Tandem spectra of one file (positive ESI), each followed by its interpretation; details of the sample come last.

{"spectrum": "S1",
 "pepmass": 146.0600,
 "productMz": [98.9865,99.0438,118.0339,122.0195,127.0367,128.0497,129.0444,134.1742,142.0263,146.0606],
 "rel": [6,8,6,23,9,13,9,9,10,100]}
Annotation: Ion formula probably C9H8NO+. Possibly formed in the source. RT = 128 s

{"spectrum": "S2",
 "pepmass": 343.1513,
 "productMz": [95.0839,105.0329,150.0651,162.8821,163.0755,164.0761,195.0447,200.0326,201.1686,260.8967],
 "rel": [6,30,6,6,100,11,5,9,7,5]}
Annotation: [M+H]+ of C20H22O5; best candidate, uncertain: Di(propylene glycol) dibenzoate, CC(COCC(C)OC(=O)c1ccccc1)OC(=O)c1ccccc1. A better scan would help confirm this. RT = 86 s.
Peaks:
  95.0839 = C7H11+
  105.0329 = C7H5O+
  163.0755 = C10H11O2+
  195.0447 = C13H7O2+
Candidates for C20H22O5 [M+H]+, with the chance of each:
  Di(propylene glycol) dibenzoate, CC(COCC(C)OC(=O)c1ccccc1)OC(=O)c1ccccc1 (0.55)
  2-(2-benzoyloxypropoxy)propyl benzoate, CC(COC(=O)c1ccccc1)OCC(C)OC(=O)c1ccccc1 (0.03)
  3-(3-benzoyloxypropoxy)propyl benzoate, O=C(OCCCOCCCOC(=O)c1ccccc1)c1ccccc1 (0.03)
  not listed (0.39)

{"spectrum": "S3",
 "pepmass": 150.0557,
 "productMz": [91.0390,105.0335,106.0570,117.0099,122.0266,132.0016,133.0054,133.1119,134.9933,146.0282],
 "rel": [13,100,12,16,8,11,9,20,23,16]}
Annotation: Ion formula probably C8H8NO2+. A better scan would help confirm this. RT = 118 s

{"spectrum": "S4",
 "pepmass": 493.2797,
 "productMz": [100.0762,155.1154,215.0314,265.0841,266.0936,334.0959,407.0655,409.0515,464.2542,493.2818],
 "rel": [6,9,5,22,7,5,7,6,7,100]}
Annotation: [M+H]+ of C28H36N4O4; a weak lead is O=C1C2c3cc(ccc3OC2c2ccc(O)cc2)C2CC(O)=NCCCN1CCCCNCCCN2 or something close to it. A better scan would help confirm this. RT = 145 s.
Peaks:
  100.0762 = C5H10NO+
  265.0841 = C17H13O3+
  464.2542 = C27H34N3O4+ (CH3N lost)
  493.2818 = C28H37N4O4+ precursor
Candidates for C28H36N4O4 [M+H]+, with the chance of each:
  O=C1C2c3cc(ccc3OC2c2ccc(O)cc2)C2CC(O)=NCCCN1CCCCNCCCN2 (0.34)
  O=C1CC2NCCCNCCCCN(CCCN1)C(=O)C1c3c(cccc32)OC1c1ccc(O)cc1 (0.10)
  O=C1CC2NCCCNCCCCN(CCCN1)C(=O)C=Cc1ccc(O)c(c1)Oc1ccc2cc1 (0.05)
  not listed (0.51)

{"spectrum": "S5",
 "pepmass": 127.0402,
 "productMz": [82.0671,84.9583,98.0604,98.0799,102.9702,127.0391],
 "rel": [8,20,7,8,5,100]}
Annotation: Ion formula probably C6H7O3+. A better scan would help confirm this. RT = 124 s

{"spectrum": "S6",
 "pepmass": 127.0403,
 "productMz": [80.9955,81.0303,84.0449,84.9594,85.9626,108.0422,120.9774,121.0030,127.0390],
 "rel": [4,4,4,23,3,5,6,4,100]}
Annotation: Ion formula probably C6H7O3+. A better scan would help confirm this. RT = 65 s

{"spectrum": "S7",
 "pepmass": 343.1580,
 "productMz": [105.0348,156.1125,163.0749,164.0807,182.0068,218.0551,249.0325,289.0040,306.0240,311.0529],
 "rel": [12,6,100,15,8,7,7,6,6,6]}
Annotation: [M+H]+ of C20H22O5; best candidate, uncertain: Di(propylene glycol) dibenzoate, CC(COCC(C)OC(=O)c1ccccc1)OC(=O)c1ccccc1. A better scan would help confirm this. RT = 143 s.
Peaks:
  105.0348 = C7H5O+
  163.0749 = C10H11O2+
Candidates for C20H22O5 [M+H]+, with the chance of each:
  Di(propylene glycol) dibenzoate, CC(COCC(C)OC(=O)c1ccccc1)OC(=O)c1ccccc1 (0.53)
  2-(2-benzoyloxypropoxy)propyl benzoate, CC(COC(=O)c1ccccc1)OCC(C)OC(=O)c1ccccc1 (0.09)
  3-(3-benzoyloxypropoxy)propyl benzoate, O=C(OCCCOCCCOC(=O)c1ccccc1)c1ccccc1 (0.08)
  2-(1-benzoyloxypropan-2-yloxy)propyl benzoate, CC(COC(=O)c1ccccc1)OC(C)COC(=O)c1ccccc1 (0.07)
  not listed (0.23)

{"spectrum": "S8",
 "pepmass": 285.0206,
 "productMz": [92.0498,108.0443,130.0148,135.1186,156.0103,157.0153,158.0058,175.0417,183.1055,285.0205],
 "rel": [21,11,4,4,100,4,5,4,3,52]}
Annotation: Likely Sulfachloropyridazine, Nc1ccc(S(=O)(=O)Nc2ccc(Cl)nn2)cc1 (C10H9ClN4O2S, [M+H]+). RT = 151 s.
Peaks:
  92.0498 = C6H6N+
  108.0443 = C6H6NO+
  285.0205 = C10H10ClN4O2S+ precursor
Candidates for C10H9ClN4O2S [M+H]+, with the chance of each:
  Sulfachloropyridazine, Nc1ccc(S(=O)(=O)Nc2ccc(Cl)nn2)cc1 (0.86)
  Sulfaclozine, Nc1ccc(S(=O)(=O)Nc2cncc(Cl)n2)cc1 (0.04)
  not listed (0.10)

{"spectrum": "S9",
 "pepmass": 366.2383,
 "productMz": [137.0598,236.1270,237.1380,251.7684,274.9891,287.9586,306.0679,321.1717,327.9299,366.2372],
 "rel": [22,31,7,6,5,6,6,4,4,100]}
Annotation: The ion is C19H32N3O4+. A better scan would help confirm this. RT = 109 s

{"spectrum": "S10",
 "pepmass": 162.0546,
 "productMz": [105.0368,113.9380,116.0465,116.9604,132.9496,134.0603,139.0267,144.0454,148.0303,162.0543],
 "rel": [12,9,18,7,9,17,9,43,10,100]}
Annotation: Ion formula probably C9H8NO2+. A better scan would help confirm this. RT = 89 s

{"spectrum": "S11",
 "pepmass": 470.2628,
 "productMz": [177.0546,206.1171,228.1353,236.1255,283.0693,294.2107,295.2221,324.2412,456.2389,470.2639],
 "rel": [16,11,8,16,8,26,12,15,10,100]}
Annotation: Ion formula probably C26H36N3O5+. A better scan would help confirm this. RT = 154 s.
Peaks:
  177.0546 = C10H9O3+
  206.1171 = C12H16NO2+
  228.1353 = C10H18N3O3+
  283.0693 = C15H11N2O4+
  470.2639 = C26H36N3O5+ precursor

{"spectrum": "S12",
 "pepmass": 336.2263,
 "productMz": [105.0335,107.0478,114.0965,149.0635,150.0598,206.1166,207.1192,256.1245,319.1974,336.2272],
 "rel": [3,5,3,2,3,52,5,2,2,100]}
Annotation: Ion C18H30N3O3+, likely [M+H]+ of C18H29N3O3; structure open. A better scan would help confirm this. RT = 83 s.
Peaks:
  105.0335 = C7H5O+
  206.1166 = C12H16NO2+
  336.2272 = C18H30N3O3+ precursor

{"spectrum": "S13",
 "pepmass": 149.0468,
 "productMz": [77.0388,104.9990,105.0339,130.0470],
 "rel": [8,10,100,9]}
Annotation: Ion formula probably C6H5N4O+. A better scan would help confirm this. RT = 105 s.
Candidates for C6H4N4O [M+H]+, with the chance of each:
  4-aminopyrrolo[2,3-d]pyrimidin-2-one, NC1=NC(=O)N=C2N=CC=C12 (0.21)
  dezaguanine, NC1=NC(=O)C2=NC=NC2=C1 (0.04)
  not listed (0.75)

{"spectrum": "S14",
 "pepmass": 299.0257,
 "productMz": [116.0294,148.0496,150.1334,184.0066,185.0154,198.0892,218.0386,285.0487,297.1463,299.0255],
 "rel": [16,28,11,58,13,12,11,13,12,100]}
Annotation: Ion C10H11N4O3S2+, likely [M+H]+ of C10H10N4O3S2; structure open. A better scan would help confirm this. RT = 147 s.
Peaks:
  148.0496 = C7H6N3O+
  184.0066 = C7H6NO3S+
  218.0386 = C10H8N3OS+ (H3NO2S lost)
  299.0255 = C10H11N4O3S2+ precursor
Candidates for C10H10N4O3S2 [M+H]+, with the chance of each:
  Cc1nnc(NS(=O)(=O)c2ccc(NC=O)cc2)s1 (in silico) (0.12)
  4-[(5-methyl-1,3,4-thiadiazol-2-yl)sulfamoyl]benzamide, Cc1nnc(NS(=O)(=O)c2ccc(C(N)=O)cc2)s1 (0.04)
  not listed (0.84)

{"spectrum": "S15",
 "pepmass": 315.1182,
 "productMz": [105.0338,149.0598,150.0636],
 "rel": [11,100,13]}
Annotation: Ion formula probably C16H20NaO5+. Another ion of the same compound would help confirm this. RT = 135 s.
Peaks:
  105.0338 = C7H5O+
  149.0598 = C9H9O2+

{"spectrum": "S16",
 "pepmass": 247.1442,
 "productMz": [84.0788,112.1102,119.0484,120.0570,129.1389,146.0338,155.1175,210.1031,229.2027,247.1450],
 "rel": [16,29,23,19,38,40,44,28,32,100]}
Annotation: Ion formula probably C14H19N2O2+. A better scan would help confirm this. RT = 148 s

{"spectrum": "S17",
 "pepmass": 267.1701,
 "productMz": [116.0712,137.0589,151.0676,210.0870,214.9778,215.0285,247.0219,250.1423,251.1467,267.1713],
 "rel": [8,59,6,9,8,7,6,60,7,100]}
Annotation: Ion formula probably C14H23N2O3+. RT = 55 s.
Peaks:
  116.0712 = C5H10NO2+
  137.0589 = C8H9O2+
  250.1423 = C14H20NO3+ (NH3 lost)
  267.1713 = C14H23N2O3+ precursor

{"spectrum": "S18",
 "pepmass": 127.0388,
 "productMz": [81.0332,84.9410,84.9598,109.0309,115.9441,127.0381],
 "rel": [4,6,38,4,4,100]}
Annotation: Ion formula probably C6H7O3+. RT = 36 s

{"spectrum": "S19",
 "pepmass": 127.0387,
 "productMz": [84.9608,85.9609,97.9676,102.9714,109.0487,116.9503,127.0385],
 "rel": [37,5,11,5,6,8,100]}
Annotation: Ion formula probably C6H7O3+. A better scan would help confirm this. RT = 135 s

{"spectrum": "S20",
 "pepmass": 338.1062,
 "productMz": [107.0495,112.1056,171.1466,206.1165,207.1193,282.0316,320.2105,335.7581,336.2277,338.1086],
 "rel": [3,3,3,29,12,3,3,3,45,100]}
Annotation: Ion formula probably C19H17N2O2S+. What was isolated is the M+1 isotope of that ion. RT = 94 s

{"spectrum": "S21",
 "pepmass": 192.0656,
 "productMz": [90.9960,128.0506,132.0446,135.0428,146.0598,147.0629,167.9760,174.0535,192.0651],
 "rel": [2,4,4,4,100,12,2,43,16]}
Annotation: Likely (2-oxo-2,3-dihydro-1H-indol-3-yl)acetic acid, O=C(O)CC1C(O)=Nc2ccccc21 (C10H9NO3, [M+H]+). RT = 127 s.
Peaks:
  132.0446 = C8H6NO+ (C2H4O2 lost)
  135.0428 = C8H7O2+ (C2H3NO lost)
  146.0598 = C9H8NO+ (CH2O2 lost)
  174.0535 = C10H8NO2+ (H2O lost)
  192.0651 = C10H10NO3+ precursor
Candidates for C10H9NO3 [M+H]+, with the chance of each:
  (2-oxo-2,3-dihydro-1H-indol-3-yl)acetic acid, O=C(O)CC1C(O)=Nc2ccccc21 (0.78)
  4-hydroxy-1,2-dihydroquinoline-2-carboxylic acid, O=C(O)C1C=C(O)c2ccccc2N1 (0.03)
  not listed (0.19)

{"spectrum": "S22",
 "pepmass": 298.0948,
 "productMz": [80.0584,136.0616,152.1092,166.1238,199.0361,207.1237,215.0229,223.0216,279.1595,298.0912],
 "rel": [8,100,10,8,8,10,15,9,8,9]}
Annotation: [M+H]+ of C11H15N5O3S; best candidate, uncertain: 5'-methylthioadenosine, CSCC1OC(n2cnc3c(N)ncnc32)C(O)C1O. RT = 60 s.
Peaks:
  136.0616 = C5H6N5+
  207.1237 = C10H15N4O+ (CHNO2S lost)
  215.0229 = C6H7N4O3S+ (C5H9N lost)
Candidates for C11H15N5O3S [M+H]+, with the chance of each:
  5'-methylthioadenosine, CSCC1OC(n2cnc3c(N)ncnc32)C(O)C1O (0.56)
  not listed (0.44)

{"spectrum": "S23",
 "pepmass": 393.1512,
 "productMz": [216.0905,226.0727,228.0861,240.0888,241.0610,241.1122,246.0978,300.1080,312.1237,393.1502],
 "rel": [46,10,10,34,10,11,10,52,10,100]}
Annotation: Ion formula probably C16H21N6O6+. A better scan would help confirm this. RT = 135 s.
Peaks:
  241.0610 = C13H9N2O3+
  300.1080 = C14H14N5O3+ (C2H7NO3 lost)
  393.1502 = C16H21N6O6+ precursor
Candidates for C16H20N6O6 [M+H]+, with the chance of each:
  COC(=O)NC(C(=O)OC)C(O)Cc1c(C)nc2n(C)c3nc[nH]c3c(=O)n12 (0.25)
  not listed (0.75)

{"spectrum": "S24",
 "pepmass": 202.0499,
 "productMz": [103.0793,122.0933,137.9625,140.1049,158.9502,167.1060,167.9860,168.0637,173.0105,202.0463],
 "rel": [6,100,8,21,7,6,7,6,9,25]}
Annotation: Likely Cyclamate, O=S(=O)(O)NC1CCCCC1 (C6H13NO3S, [M+Na]+). RT = 50 s.
Peaks:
  122.0933 = C6H13NNa+ (SO3 lost)
  168.0637 = C6H11NNaO3+ (H2S lost)
Candidates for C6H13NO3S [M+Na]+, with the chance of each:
  Cyclamate, O=S(=O)(O)NC1CCCCC1 (0.79)
  not listed (0.21)

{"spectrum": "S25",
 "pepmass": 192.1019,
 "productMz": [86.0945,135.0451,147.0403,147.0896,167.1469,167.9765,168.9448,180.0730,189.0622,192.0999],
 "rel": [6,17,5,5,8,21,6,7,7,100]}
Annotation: Ion formula probably C11H14NO2+. A better scan would help confirm this. RT = 122 s

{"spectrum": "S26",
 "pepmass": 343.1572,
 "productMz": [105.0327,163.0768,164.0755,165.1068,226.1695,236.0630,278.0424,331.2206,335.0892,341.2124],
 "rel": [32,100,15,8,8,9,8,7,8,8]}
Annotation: Likely Di(propylene glycol) dibenzoate, CC(COCC(C)OC(=O)c1ccccc1)OC(=O)c1ccccc1 (C20H22O5, [M+H]+). RT = 115 s.
Peaks:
  105.0327 = C7H5O+ benzoyl
  163.0768 = C10H11O2+
Candidates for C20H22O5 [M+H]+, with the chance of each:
  Di(propylene glycol) dibenzoate, CC(COCC(C)OC(=O)c1ccccc1)OC(=O)c1ccccc1 (0.71)
  2-(2-benzoyloxypropoxy)propyl benzoate, CC(COC(=O)c1ccccc1)OCC(C)OC(=O)c1ccccc1 (0.04)
  not listed (0.25)

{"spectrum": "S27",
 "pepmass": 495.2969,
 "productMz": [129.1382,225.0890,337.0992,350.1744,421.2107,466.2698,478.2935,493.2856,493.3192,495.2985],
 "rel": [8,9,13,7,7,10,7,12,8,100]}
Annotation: Ion C28H39N4O4+, likely [M+H]+ of C28H38N4O4; structure open. A better scan would help confirm this. RT = 136 s.
Peaks:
  129.1382 = C7H17N2+
  350.1744 = C22H24NO3+
  421.2107 = C25H29N2O4+ (C3H10N2 lost)
  466.2698 = C27H36N3O4+ (CH3N lost)
  495.2985 = C28H39N4O4+ precursor
Candidates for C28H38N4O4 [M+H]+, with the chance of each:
  O=C1CC(c2ccc(O)cc2)NCCCNCCCCN(C(=O)C=Cc2ccc(O)cc2)CCCN1 (0.08)
  O=C1CC2NCCCNCCCCN(CCCN1)C(=O)CCc1ccc(O)c(c1)Oc1ccc2cc1 (in silico) (0.07)
  not listed (0.85)

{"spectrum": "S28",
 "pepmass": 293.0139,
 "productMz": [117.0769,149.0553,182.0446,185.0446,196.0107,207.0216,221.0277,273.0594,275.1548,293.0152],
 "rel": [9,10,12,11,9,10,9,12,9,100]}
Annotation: Ion formula probably C9H10N4NaO2S2+. A better scan would help confirm this. RT = 130 s

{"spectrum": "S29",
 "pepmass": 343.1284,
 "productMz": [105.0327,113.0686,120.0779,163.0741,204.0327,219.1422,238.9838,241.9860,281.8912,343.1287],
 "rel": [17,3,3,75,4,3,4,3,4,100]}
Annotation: Ion formula probably C18H19N2O5+. A better scan would help confirm this. RT = 135 s.
Peaks:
  105.0327 = C7H5O+
  163.0741 = C10H11O2+
  343.1287 = C18H19N2O5+ precursor

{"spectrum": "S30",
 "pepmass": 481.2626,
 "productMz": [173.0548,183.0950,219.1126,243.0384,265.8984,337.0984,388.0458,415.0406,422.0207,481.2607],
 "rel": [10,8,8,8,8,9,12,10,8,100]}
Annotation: The ion is C20H42NaO11+. Another ion of the same compound would help confirm this. RT = 152 s

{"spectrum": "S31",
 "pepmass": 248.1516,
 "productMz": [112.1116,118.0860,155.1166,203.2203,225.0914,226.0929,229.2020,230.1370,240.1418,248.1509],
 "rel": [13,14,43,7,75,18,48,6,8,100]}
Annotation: Ion formula probably C11H22NO5+. A better scan would help confirm this. RT = 140 s

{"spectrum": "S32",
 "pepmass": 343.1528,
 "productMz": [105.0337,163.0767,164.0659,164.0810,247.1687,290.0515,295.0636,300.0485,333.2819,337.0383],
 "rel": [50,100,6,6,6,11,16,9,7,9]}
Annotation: [M+H]+ of C20H22O5; probably Di(propylene glycol) dibenzoate, CC(COCC(C)OC(=O)c1ccccc1)OC(=O)c1ccccc1 or a near isomer. RT = 54 s.
Peaks:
  105.0337 = C7H5O+
  163.0767 = C10H11O2+
Candidates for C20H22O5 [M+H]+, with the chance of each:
  Di(propylene glycol) dibenzoate, CC(COCC(C)OC(=O)c1ccccc1)OC(=O)c1ccccc1 (0.45)
  3-(3-benzoyloxypropoxy)propyl benzoate, O=C(OCCCOCCCOC(=O)c1ccccc1)c1ccccc1 (0.10)
  2-(2-benzoyloxypropoxy)propyl benzoate, CC(COC(=O)c1ccccc1)OCC(C)OC(=O)c1ccccc1 (0.09)
  not listed (0.36)

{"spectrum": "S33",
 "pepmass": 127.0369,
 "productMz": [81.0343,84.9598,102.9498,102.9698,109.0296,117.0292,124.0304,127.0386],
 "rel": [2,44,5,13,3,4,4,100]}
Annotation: Likely inorganic or metal-containing ion. RT = 100 s

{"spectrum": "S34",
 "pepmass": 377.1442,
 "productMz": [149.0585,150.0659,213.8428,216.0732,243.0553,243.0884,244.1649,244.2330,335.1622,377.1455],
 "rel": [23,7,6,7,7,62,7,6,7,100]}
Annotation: [M+H]+ of C17H20N4O6; best candidate, uncertain: Riboflavin, Cc1cc2nc3c(=O)[nH]c(=O)nc-3n(CC(O)C(O)C(O)CO)c2cc1C. RT = 137 s.
Peaks:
  150.0659 = C7H8N3O+
  377.1455 = C17H21N4O6+ precursor
Candidates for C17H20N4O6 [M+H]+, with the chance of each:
  Riboflavin, Cc1cc2nc3c(=O)[nH]c(=O)nc-3n(CC(O)C(O)C(O)CO)c2cc1C (0.56)
  Cc1ccc2c(nc3c(=O)[nH]c(=O)nc-3n2CC(O)C(O)C(O)CO)c1C (0.06)
  not listed (0.38)

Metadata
Species: Homo sapiens
Mass spectrometer: impact
Material: feces
Extract: ethanol-water (9:1)
Clinical group: healthy
Method: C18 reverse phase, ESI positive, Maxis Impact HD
Time: day 0
Project: Malawi Legume Study
Tags: Stool, metabolomics
